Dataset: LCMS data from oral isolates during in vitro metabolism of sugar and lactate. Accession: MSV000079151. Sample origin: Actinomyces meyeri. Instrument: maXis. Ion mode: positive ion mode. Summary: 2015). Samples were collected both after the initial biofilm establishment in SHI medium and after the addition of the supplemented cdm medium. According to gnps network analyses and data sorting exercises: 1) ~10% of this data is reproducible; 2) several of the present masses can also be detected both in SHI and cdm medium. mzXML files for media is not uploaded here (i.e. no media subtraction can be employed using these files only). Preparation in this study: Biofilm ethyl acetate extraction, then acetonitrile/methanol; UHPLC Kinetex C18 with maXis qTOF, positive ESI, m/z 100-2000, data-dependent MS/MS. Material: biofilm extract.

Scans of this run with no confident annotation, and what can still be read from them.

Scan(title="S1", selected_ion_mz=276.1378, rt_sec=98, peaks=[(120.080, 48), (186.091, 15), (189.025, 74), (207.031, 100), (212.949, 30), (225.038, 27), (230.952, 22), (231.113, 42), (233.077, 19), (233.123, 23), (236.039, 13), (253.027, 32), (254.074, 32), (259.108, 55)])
Composition C14H18N3O3+; not identified further. A better scan would help confirm this. Some main peaks are unassigned, so the spectrum may be mixed.

Scan(title="S2", selected_ion_mz=205.0997, rt_sec=106, peaks=[(91.053, 7, "C7H7+"), (103.055, 10, "C8H7+"), (114.041, 7), (120.081, 100, "C8H10N+ loss of C3H3NO2"), (121.083, 12), (130.062, 13), (131.049, 11, "C9H7O+ loss of C2H6N2O"), (132.080, 30, "C9H10N+ loss of C2H3NO2"), (148.074, 7, "C9H10NO+ loss of C2H3NO"), (149.081, 7), (160.077, 7, "C10H10NO+ loss of CH3NO"), (177.101, 32, "C10H13N2O+ loss of CO"), (178.104, 6), (205.097, 65, "precursor")])
[M+H]+ of C11H12N2O2; a weak lead is O=C1CNC(=O)C(Cc2ccccc2)N1 or something close to it. Class: Carboxylic acids and derivatives.
Chance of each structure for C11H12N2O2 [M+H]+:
O=C1CNC(=O)C(Cc2ccccc2)N1 0.53
something else 0.47

Scan(title="S3", selected_ion_mz=543.2261, rt_sec=111, peaks=[(189.028, 14), (200.967, 12), (236.970, 12), (261.958, 14), (283.104, 100), (284.109, 30), (317.080, 28), (335.125, 12), (349.968, 12), (367.040, 17), (415.017, 12), (451.483, 13), (467.153, 12, "C26H24N2NaO5+ loss of C2H8N2O"), (521.226, 12)])
Composition C28H32N4NaO6+; not identified further. A better scan would help confirm this.

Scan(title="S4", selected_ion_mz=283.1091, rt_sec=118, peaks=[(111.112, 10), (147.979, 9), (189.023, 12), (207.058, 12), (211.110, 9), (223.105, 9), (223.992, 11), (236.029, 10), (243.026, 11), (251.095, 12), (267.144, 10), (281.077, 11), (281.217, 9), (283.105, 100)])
Tentative composition C14H16N2NaO3+. This ion alone may not settle the call.

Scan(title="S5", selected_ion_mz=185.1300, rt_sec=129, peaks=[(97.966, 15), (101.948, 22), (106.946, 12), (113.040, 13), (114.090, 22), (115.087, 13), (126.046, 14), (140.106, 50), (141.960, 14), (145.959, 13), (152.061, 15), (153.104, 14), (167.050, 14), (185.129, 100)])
Precursor loses CH4O to 153.104. Fragments with one fitting formula: 153.104 C8H13N2O+, 115.087 C5H11N2O+. Formula: undetermined. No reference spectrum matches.

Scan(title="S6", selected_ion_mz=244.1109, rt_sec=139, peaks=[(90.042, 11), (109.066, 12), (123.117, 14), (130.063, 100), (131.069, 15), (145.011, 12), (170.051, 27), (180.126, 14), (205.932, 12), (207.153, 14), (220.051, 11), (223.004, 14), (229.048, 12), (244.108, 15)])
Tentative composition C13H14N3O2+. A better scan would help confirm this. Some main peaks are unassigned, so the spectrum may be mixed.

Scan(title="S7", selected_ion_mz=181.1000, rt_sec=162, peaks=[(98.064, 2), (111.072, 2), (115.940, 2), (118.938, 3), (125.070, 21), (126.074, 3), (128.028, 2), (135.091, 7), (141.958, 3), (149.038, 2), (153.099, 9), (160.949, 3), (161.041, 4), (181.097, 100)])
Tentative composition C9H13N2O2+. A better scan would help confirm this.

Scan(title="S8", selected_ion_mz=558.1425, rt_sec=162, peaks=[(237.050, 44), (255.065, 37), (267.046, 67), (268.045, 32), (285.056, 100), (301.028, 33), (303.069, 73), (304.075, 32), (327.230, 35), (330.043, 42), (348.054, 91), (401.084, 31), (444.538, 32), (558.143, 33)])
Candidate ion formulas, none certain: C21H29NNaO15+ 0.21. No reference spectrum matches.

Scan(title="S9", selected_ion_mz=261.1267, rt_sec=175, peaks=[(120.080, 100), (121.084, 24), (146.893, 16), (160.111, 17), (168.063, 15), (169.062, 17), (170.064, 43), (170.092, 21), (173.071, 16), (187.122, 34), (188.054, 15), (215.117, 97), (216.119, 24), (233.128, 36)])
Tentative composition C14H17N2O3+. A better scan would help confirm this.

Scan(title="S10", selected_ion_mz=219.1151, rt_sec=175, peaks=[(103.053, 11, "C8H7+"), (110.946, 7), (113.033, 16, "C4H5N2O2+"), (120.080, 98, "C8H10N+ loss of C4H5NO2"), (121.086, 15), (128.056, 28), (131.069, 7), (146.093, 29), (147.101, 10), (148.078, 9), (187.018, 7), (191.117, 21, "C11H15N2O+ loss of CO"), (197.017, 7), (219.111, 100)])
Tentative composition C12H15N2O2+.
Chance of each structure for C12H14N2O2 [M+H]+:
Rogletimide, CCC1(c2ccncc2)CCC(=O)NC1=O 0.24
Cyclo(L-Phe-Ala), CC1NC(=O)C(Cc2ccccc2)NC1=O 0.03
something else 0.73

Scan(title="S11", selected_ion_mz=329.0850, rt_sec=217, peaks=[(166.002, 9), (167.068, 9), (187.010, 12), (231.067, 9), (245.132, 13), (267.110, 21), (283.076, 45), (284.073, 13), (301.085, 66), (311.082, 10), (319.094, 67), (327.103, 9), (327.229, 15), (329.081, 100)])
Precursor loses CO to 301.085, CH2O2 to 283.076. Formula: undetermined. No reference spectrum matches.

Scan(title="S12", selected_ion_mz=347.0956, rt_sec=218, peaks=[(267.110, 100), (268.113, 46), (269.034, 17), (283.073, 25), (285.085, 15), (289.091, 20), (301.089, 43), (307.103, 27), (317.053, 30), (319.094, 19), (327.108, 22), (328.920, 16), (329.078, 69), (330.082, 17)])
Tentative composition C21H15O5+. A better scan would help confirm this. Some main peaks are unassigned, so the spectrum may be mixed.

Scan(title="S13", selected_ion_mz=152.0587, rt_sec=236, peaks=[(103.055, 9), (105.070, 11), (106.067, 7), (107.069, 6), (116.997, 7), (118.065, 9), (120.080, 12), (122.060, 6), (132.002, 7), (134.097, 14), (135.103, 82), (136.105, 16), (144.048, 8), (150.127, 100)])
Composition C5H6N5O+; not identified further. Some main peaks are unassigned, so the spectrum may be mixed.

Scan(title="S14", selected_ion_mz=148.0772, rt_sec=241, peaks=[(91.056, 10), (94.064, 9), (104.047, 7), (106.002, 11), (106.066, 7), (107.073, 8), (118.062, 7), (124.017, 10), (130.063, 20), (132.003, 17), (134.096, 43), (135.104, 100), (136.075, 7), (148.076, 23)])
Composition C9H10NO+; not identified further. Possibly formed in the source. Some main peaks are unassigned, so the spectrum may be mixed.

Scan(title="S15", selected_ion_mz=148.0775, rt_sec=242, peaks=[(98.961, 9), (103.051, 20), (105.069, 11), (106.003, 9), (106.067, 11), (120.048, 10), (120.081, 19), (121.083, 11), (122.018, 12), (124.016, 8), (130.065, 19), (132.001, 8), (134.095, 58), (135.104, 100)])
Composition C9H10NO+; not identified further. Possibly formed in the source. Some main peaks are unassigned, so the spectrum may be mixed.
